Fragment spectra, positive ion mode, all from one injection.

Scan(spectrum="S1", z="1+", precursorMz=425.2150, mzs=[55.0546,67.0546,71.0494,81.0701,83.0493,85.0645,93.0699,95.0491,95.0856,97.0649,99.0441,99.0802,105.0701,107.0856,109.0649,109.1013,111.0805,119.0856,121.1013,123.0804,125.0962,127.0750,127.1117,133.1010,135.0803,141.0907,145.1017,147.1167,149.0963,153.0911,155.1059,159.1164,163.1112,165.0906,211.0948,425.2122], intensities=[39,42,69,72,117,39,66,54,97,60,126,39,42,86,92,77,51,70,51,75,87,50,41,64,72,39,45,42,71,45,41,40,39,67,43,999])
Tentative composition C20H34NaO8+. This ion alone may not settle the call. Eluted at 195 s.
Peak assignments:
  425.2122 C20H34NaO8+ precursor
  211.0948 C9H16NaO4+
  165.0906 C10H13O2+
  163.1112 C11H15O+
  159.1164 C12H15+
  155.1059 C9H15O2+
  153.0911 C9H13O2+
  149.0963 C10H13O+
  147.1167 C11H15+
  145.1017 C11H13+
  141.0907 C8H13O2+
  135.0803 C9H11O+
  133.1010 C10H13+
  127.1117 C8H15O+
  127.0750 C7H11O2+
  125.0962 C8H13O+
  123.0804 C8H11O+
  121.1013 C9H13+
  119.0856 C9H11+
  111.0805 C7H11O+
  109.1013 C8H13+
  109.0649 C7H9O+
  107.0856 C8H11+
  105.0701 C8H9+
  99.0802 C6H11O+
  99.0441 C5H7O2+
  97.0649 C6H9O+
  95.0856 C7H11+
  95.0491 C6H7O+
  93.0699 C7H9+
  85.0645 C5H9O+
  83.0493 C5H7O+
  81.0701 C6H9+
  71.0494 C4H7O+
  67.0546 C5H7+
  55.0546 C4H7+

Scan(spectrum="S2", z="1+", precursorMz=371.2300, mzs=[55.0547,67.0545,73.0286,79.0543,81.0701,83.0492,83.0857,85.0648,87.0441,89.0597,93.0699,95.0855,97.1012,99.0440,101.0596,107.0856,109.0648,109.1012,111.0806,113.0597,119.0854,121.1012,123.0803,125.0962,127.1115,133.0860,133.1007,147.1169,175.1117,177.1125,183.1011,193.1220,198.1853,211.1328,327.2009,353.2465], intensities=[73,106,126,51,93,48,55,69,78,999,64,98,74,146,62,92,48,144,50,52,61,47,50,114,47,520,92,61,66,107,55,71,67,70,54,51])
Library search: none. Formula: undetermined. Low-mass fragments fit 147.1169 C11H15+, 133.1007 C10H13+, 119.0854 C9H11+, 109.1012 C8H13+, 107.0856 C8H11+, 97.1012 C7H13+, 95.0855 C7H11+, 93.0699 C7H9+, 89.0597 C4H9O2+, 87.0441 C4H7O2+, 83.0857 C6H11+, 81.0701 C6H9+, 79.0543 C6H7+, 73.0286 C3H5O2+, 67.0545 C5H7+, 55.0547 C4H7+. Often a marker: 89.0597 (polyethylene glycol unit); isomers are possible. Eluted at 196 s.

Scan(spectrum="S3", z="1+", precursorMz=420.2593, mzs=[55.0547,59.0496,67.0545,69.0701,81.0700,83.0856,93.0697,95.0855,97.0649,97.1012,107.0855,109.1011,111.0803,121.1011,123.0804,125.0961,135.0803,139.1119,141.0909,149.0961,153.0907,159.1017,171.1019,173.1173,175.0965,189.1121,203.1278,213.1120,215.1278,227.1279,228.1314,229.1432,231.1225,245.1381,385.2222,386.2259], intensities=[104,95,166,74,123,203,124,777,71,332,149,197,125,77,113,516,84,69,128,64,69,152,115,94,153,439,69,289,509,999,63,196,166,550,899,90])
Tentative composition C20H38NO8+. Eluted at 194 s.
Peak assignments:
  385.2222 C20H33O7+ loss of H2O + NH3
  245.1381 C12H21O5+
  231.1225 C11H19O5+
  229.1432 C12H21O4+
  227.1279 C12H19O4+
  215.1278 C11H19O4+
  213.1120 C11H17O4+
  203.1278 C10H19O4+
  189.1121 C9H17O4+
  175.0965 C8H15O4+
  173.1173 C9H17O3+
  171.1019 C9H15O3+
  159.1017 C8H15O3+
  153.0907 C9H13O2+
  149.0961 C10H13O+
  141.0909 C8H13O2+
  139.1119 C9H15O+
  135.0803 C9H11O+
  125.0961 C8H13O+
  123.0804 C8H11O+
  121.1011 C9H13+
  111.0803 C7H11O+
  109.1011 C8H13+
  107.0855 C8H11+
  97.1012 C7H13+
  97.0649 C6H9O+
  95.0855 C7H11+
  93.0697 C7H9+
  83.0856 C6H11+
  81.0700 C6H9+
  69.0701 C5H9+
  67.0545 C5H7+
  59.0496 C3H7O+
  55.0547 C4H7+

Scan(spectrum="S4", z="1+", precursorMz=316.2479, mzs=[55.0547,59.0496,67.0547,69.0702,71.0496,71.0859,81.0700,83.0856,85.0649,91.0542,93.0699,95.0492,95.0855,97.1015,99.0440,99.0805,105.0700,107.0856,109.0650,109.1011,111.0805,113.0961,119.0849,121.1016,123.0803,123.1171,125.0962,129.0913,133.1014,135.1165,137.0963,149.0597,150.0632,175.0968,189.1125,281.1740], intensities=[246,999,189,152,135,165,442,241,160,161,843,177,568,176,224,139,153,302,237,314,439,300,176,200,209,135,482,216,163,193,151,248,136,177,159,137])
C17H34NO4+; most likely C17H30O4 as [M+NH4]+. No structure assigned. Eluted at 196 s.
Peak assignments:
  189.1125 C9H17O4+
  175.0968 C8H15O4+
  149.0597 C9H9O2+
  137.0963 C9H13O+
  135.1165 C10H15+
  133.1014 C10H13+
  129.0913 C7H13O2+
  125.0962 C8H13O+
  123.1171 C9H15+
  123.0803 C8H11O+
  121.1016 C9H13+
  119.0849 C9H11+
  113.0961 C7H13O+
  111.0805 C7H11O+
  109.1011 C8H13+
  109.0650 C7H9O+
  107.0856 C8H11+
  105.0700 C8H9+
  99.0805 C6H11O+
  99.0440 C5H7O2+
  97.1015 C7H13+
  95.0855 C7H11+
  95.0492 C6H7O+
  93.0699 C7H9+
  91.0542 C7H7+
  85.0649 C5H9O+
  83.0856 C6H11+
  81.0700 C6H9+
  71.0859 C5H11+
  71.0496 C4H7O+
  69.0702 C5H9+
  67.0547 C5H7+
  59.0496 C3H7O+
  55.0547 C4H7+

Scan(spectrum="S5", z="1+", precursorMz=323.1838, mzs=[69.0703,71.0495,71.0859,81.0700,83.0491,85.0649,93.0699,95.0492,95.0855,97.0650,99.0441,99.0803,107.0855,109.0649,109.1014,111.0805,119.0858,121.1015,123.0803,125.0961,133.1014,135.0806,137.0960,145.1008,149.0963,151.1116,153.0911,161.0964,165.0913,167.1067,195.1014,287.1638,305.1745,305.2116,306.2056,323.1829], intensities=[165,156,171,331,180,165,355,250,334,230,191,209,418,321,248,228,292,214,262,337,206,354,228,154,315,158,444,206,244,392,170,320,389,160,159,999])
Tentative composition C18H27O5+. Eluted at 193 s.
Peak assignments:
  323.1829 C18H27O5+ precursor
  305.1745 C18H25O4+ loss of H2O
  287.1638 C18H23O3+ loss of 2 H2O
  195.1014 C11H15O3+
  167.1067 C10H15O2+
  165.0913 C10H13O2+
  161.0964 C11H13O+
  153.0911 C9H13O2+
  151.1116 C10H15O+
  149.0963 C10H13O+
  145.1008 C11H13+
  137.0960 C9H13O+
  135.0806 C9H11O+
  133.1014 C10H13+
  125.0961 C8H13O+
  123.0803 C8H11O+
  121.1015 C9H13+
  119.0858 C9H11+
  111.0805 C7H11O+
  109.1014 C8H13+
  109.0649 C7H9O+
  107.0855 C8H11+
  99.0803 C6H11O+
  99.0441 C5H7O2+
  97.0650 C6H9O+
  95.0855 C7H11+
  95.0492 C6H7O+
  93.0699 C7H9+
  85.0649 C5H9O+
  83.0491 C5H7O+
  81.0700 C6H9+
  71.0859 C5H11+
  71.0495 C4H7O+
  69.0703 C5H9+

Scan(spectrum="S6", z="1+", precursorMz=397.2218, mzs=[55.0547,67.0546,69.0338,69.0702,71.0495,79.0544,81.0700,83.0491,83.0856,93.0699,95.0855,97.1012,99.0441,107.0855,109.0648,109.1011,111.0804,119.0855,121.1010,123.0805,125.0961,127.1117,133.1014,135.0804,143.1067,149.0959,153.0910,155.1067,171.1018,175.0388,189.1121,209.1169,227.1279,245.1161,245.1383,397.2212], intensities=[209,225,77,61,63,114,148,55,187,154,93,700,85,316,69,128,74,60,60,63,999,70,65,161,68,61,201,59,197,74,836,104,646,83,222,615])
C21H33O7+; most likely C21H32O7 as [M+H]+. No structure assigned. This ion alone may not settle the call. Eluted at 193 s.
Peak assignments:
  397.2212 C21H33O7+ precursor
  245.1383 C12H21O5+
  227.1279 C12H19O4+
  209.1169 C12H17O3+
  189.1121 C9H17O4+
  175.0388 C10H7O3+
  171.1018 C9H15O3+
  155.1067 C9H15O2+
  153.0910 C9H13O2+
  149.0959 C10H13O+
  143.1067 C8H15O2+
  135.0804 C9H11O+
  133.1014 C10H13+
  127.1117 C8H15O+
  125.0961 C8H13O+
  123.0805 C8H11O+
  121.1010 C9H13+
  119.0855 C9H11+
  111.0804 C7H11O+
  109.1011 C8H13+
  109.0648 C7H9O+
  107.0855 C8H11+
  99.0441 C5H7O2+
  97.1012 C7H13+
  95.0855 C7H11+
  93.0699 C7H9+
  83.0856 C6H11+
  83.0491 C5H7O+
  81.0700 C6H9+
  79.0544 C6H7+
  71.0495 C4H7O+
  69.0702 C5H9+
  69.0338 C4H5O+
  67.0546 C5H7+
  55.0547 C4H7+

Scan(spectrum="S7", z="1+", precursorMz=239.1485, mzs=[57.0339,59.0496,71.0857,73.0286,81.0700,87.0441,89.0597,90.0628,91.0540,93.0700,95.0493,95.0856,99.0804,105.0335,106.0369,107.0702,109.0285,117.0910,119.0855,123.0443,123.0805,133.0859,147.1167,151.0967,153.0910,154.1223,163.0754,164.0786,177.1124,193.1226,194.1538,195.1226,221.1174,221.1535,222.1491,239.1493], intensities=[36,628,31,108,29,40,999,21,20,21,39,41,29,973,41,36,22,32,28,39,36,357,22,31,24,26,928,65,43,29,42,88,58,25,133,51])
Tentatively pentaethylene glycol, OCCOCCOCCOCCOCCO (C10H22O6, [M+H]+). Class: Organooxygen compounds. Eluted at 190 s.
Peak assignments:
  239.1493 C10H23O6+ precursor
  195.1226 C8H19O5+ loss of C2H4O
  177.1124 C8H17O4+ loss of C2H6O2
  133.0859 C6H13O3+
  105.0335 C7H5O+
  95.0856 C7H11+
  89.0597 C4H9O2+
  87.0441 C4H7O2+
  73.0286 C3H5O2+
  59.0496 C3H7O+
Structure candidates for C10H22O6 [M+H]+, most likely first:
  pentaethylene glycol, OCCOCCOCCOCCOCCO: 0.63
  none of these: 0.37

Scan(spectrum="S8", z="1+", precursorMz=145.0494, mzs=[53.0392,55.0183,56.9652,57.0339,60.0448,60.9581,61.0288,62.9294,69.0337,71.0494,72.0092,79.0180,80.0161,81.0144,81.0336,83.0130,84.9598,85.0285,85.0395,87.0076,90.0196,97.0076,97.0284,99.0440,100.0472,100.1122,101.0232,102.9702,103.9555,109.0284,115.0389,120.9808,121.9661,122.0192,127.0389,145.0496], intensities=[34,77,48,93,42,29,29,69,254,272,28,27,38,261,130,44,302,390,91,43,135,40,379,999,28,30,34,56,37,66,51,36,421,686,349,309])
Tentative composition C6H9O4+. Eluted at 197 s.
Peak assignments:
  145.0496 C6H9O4+ precursor
  127.0389 C6H7O3+ loss of H2O
  115.0389 C5H7O3+ loss of CH2O
  109.0284 C6H5O2+ loss of 2 H2O
  99.0440 C5H7O2+ loss of CH2O2
  97.0284 C5H5O2+ loss of CH4O2
  87.0076 C3H3O3+ loss of C3H6O
  85.0285 C4H5O2+ loss of C2H4O2
  83.0130 C4H3O2+ loss of C2H6O2
  81.0336 C5H5O+ loss of CH2O2 + H2O
  71.0494 C4H7O+ loss of C2H2O3
  69.0337 C4H5O+ loss of C2H4O3
  57.0339 C3H5O+ loss of C3H4O3
  55.0183 C3H3O+ loss of C3H6O3

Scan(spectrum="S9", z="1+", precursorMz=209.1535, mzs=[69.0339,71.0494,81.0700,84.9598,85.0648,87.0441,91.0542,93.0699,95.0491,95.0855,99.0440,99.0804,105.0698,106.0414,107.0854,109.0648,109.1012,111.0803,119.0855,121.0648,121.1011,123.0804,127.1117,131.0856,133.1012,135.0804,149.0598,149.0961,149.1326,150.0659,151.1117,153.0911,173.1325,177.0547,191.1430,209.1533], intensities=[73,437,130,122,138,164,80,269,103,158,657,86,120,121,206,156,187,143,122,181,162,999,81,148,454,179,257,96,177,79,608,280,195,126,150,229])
C13H21O2+; most likely C13H20O2 as [M+H]+. No structure assigned. Eluted at 191 s.
Peak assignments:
  209.1533 C13H21O2+ precursor
  191.1430 C13H19O+ loss of H2O
  173.1325 C13H17+ loss of 2 H2O
  153.0911 C9H13O2+ loss of C4H8
  151.1117 C10H15O+ loss of C3H6O
  149.1326 C11H17+ loss of C2H4O2
  149.0961 C10H13O+ loss of C3H8O
  135.0804 C9H11O+ loss of C4H10O
  133.1012 C10H13+ loss of C3H8O2
  131.0856 C10H11+ loss of C3H10O2
  127.1117 C8H15O+ loss of C5H6O
  123.0804 C8H11O+ loss of C5H10O
  121.1011 C9H13+ loss of C4H8O2
  121.0648 C8H9O+ loss of C5H12O
  119.0855 C9H11+ loss of C4H10O2
  111.0803 C7H11O+ loss of C6H10O
  109.1012 C8H13+
  109.0648 C7H9O+
  107.0854 C8H11+
  106.0414 C7H6O+•
  105.0698 C8H9+
  99.0804 C6H11O+
  99.0440 C5H7O2+
  95.0855 C7H11+
  95.0491 C6H7O+
  93.0699 C7H9+
  91.0542 C7H7+
  87.0441 C4H7O2+
  85.0648 C5H9O+
  81.0700 C6H9+
  71.0494 C4H7O+
  69.0339 C4H5O+
Structure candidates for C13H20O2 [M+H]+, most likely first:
  CC(=O)C=CC12OC1(C)CCCC2(C)C: 0.06
  3,5,5-trimethyl-4-(3-oxobutyl)cyclohex-2-en-1-one, CC(=O)CCC1C(C)=CC(=O)CC1(C)C: 0.06
  none of these: 0.88

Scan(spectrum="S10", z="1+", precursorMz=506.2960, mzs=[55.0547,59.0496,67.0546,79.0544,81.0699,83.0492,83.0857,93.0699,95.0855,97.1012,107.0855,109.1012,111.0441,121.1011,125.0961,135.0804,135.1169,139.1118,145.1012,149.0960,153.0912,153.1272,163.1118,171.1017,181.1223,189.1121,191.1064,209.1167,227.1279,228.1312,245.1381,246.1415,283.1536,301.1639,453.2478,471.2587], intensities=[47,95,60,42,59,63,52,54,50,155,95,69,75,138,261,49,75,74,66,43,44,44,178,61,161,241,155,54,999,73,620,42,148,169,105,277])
Tentative composition C24H44NO10+. Eluted at 193 s.
Peak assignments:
  471.2587 C24H39O9+ loss of H2O + NH3
  453.2478 C24H37O8+ loss of 2 H2O + NH3
  301.1639 C15H25O6+
  283.1536 C15H23O5+
  245.1381 C12H21O5+
  227.1279 C12H19O4+
  209.1167 C12H17O3+
  191.1064 C12H15O2+
  189.1121 C9H17O4+
  181.1223 C11H17O2+
  171.1017 C9H15O3+
  163.1118 C11H15O+
  153.1272 C10H17O+
  153.0912 C9H13O2+
  149.0960 C10H13O+
  145.1012 C11H13+
  139.1118 C9H15O+
  135.1169 C10H15+
  135.0804 C9H11O+
  125.0961 C8H13O+
  121.1011 C9H13+
  111.0441 C6H7O2+
  109.1012 C8H13+
  107.0855 C8H11+
  97.1012 C7H13+
  95.0855 C7H11+
  93.0699 C7H9+
  83.0857 C6H11+
  83.0492 C5H7O+
  81.0699 C6H9+
  79.0544 C6H7+
  67.0546 C5H7+
  59.0496 C3H7O+
  55.0547 C4H7+

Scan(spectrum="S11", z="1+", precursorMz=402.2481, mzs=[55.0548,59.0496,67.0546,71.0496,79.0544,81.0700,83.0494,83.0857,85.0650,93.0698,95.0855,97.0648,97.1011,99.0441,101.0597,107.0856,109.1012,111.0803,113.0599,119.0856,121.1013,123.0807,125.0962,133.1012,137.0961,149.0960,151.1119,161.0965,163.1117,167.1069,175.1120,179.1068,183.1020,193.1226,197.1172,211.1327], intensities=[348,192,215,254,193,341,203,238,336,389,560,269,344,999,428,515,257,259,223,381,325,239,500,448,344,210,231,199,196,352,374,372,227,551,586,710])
C20H36NO7+; most likely C20H32O7 as [M+NH4]+. No structure assigned. Eluted at 193 s.
Peak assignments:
  211.1327 C12H19O3+
  197.1172 C11H17O3+
  193.1226 C12H17O2+
  183.1020 C10H15O3+
  179.1068 C11H15O2+
  175.1120 C12H15O+
  167.1069 C10H15O2+
  163.1117 C11H15O+
  161.0965 C11H13O+
  151.1119 C10H15O+
  149.0960 C10H13O+
  137.0961 C9H13O+
  133.1012 C10H13+
  125.0962 C8H13O+
  123.0807 C8H11O+
  121.1013 C9H13+
  119.0856 C9H11+
  113.0599 C6H9O2+
  111.0803 C7H11O+
  109.1012 C8H13+
  107.0856 C8H11+
  101.0597 C5H9O2+
  99.0441 C5H7O2+
  97.1011 C7H13+
  97.0648 C6H9O+
  95.0855 C7H11+
  93.0698 C7H9+
  85.0650 C5H9O+
  83.0857 C6H11+
  83.0494 C5H7O+
  81.0700 C6H9+
  79.0544 C6H7+
  71.0496 C4H7O+
  67.0546 C5H7+
  59.0496 C3H7O+
  55.0548 C4H7+

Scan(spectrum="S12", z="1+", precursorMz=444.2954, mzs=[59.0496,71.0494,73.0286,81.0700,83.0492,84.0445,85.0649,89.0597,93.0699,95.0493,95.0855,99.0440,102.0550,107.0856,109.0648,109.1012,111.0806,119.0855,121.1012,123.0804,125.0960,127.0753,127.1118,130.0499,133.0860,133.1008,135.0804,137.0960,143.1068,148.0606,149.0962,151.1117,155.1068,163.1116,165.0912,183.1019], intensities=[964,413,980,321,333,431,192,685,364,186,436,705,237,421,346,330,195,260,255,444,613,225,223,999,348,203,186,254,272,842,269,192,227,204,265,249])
C23H42NO7+; most likely C23H41NO7 as [M+H]+. No structure assigned. Class: Carboxylic acids and derivatives. Eluted at 194 s.
Peak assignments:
  183.1019 C10H15O3+
  165.0912 C10H13O2+
  163.1116 C11H15O+
  155.1068 C9H15O2+
  151.1117 C10H15O+
  149.0962 C10H13O+
  148.0606 C5H10NO4+
  143.1068 C8H15O2+
  137.0960 C9H13O+
  135.0804 C9H11O+
  133.1008 C10H13+
  133.0860 C6H13O3+
  130.0499 C5H8NO3+
  127.1118 C8H15O+
  127.0753 C7H11O2+
  125.0960 C8H13O+
  123.0804 C8H11O+
  121.1012 C9H13+
  119.0855 C9H11+
  111.0806 C7H11O+
  109.1012 C8H13+
  109.0648 C7H9O+
  107.0856 C8H11+
  102.0550 C4H8NO2+
  99.0440 C5H7O2+
  95.0855 C7H11+
  95.0493 C6H7O+
  93.0699 C7H9+
  89.0597 C4H9O2+
  85.0649 C5H9O+
  84.0445 C4H6NO+
  83.0492 C5H7O+
  81.0700 C6H9+
  73.0286 C3H5O2+
  71.0494 C4H7O+
  59.0496 C3H7O+

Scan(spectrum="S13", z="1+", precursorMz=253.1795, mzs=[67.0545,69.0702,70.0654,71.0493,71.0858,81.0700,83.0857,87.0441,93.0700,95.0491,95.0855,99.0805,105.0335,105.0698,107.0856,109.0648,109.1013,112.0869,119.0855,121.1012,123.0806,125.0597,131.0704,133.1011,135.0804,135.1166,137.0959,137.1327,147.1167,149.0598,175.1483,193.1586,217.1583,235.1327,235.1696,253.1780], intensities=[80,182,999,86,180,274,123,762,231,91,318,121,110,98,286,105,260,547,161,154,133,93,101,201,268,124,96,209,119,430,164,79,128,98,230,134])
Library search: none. Formula: undetermined. Neutral losses: H2O to 235.1696, 2 H2O to 217.1583. Low-mass fragments fit 147.1167 C11H15+, 137.1327 C10H17+, 135.1166 C10H15+, 133.1011 C10H13+, 121.1012 C9H13+, 119.0855 C9H11+, 109.1013 C8H13+, 107.0856 C8H11+, 105.0698 C8H9+, 95.0855 C7H11+, 93.0700 C7H9+, 87.0441 C4H7O2+, 83.0857 C6H11+, 81.0700 C6H9+, 71.0858 C5H11+, 69.0702 C5H9+, 67.0545 C5H7+. Eluted at 192 s.

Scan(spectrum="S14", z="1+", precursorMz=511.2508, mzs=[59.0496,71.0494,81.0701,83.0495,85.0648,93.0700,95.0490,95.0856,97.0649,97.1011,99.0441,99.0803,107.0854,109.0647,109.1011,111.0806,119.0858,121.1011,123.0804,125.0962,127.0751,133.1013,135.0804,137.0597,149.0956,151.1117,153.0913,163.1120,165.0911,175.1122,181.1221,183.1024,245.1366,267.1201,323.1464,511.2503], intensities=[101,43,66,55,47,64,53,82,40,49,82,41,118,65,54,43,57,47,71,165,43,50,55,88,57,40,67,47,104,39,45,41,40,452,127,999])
Tentative composition C24H40NaO10+. Eluted at 194 s.
Peak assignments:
  511.2503 C24H40NaO10+ precursor
  323.1464 C15H24NaO6+
  267.1201 C12H20NaO5+
  245.1366 C10H22NaO5+
  183.1024 C10H15O3+
  181.1221 C11H17O2+
  175.1122 C12H15O+
  165.0911 C10H13O2+
  163.1120 C11H15O+
  153.0913 C9H13O2+
  151.1117 C10H15O+
  149.0956 C10H13O+
  137.0597 C8H9O2+
  135.0804 C9H11O+
  133.1013 C10H13+
  127.0751 C7H11O2+
  125.0962 C8H13O+
  123.0804 C8H11O+
  121.1011 C9H13+
  119.0858 C9H11+
  111.0806 C7H11O+
  109.1011 C8H13+
  109.0647 C7H9O+
  107.0854 C8H11+
  99.0803 C6H11O+
  99.0441 C5H7O2+
  97.1011 C7H13+
  97.0649 C6H9O+
  95.0856 C7H11+
  95.0490 C6H7O+
  93.0700 C7H9+
  85.0648 C5H9O+
  83.0495 C5H7O+
  81.0701 C6H9+
  71.0494 C4H7O+
  59.0496 C3H7O+

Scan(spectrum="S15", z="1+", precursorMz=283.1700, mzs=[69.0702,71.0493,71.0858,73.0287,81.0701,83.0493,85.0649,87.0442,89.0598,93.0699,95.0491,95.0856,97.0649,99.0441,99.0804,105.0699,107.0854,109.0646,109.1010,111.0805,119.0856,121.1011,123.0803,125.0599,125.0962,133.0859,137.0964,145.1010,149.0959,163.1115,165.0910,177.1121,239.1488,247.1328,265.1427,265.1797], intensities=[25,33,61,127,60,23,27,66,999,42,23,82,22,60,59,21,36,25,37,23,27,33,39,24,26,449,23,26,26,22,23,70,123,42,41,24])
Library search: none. Formula: undetermined. Low-mass fragments fit 95.0856 C7H11+, 89.0598 C4H9O2+, 87.0442 C4H7O2+, 81.0701 C6H9+, 73.0287 C3H5O2+, 71.0858 C5H11+. Often a marker: 89.0598 (polyethylene glycol unit); isomers are possible. Eluted at 189 s.

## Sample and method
Source given for the study: environmental samples
Acquired on: Q Exactive
Preparation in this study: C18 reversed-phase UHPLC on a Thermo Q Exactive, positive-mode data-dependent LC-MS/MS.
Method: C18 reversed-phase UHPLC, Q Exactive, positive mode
Title: EMP 500 Metabolomics
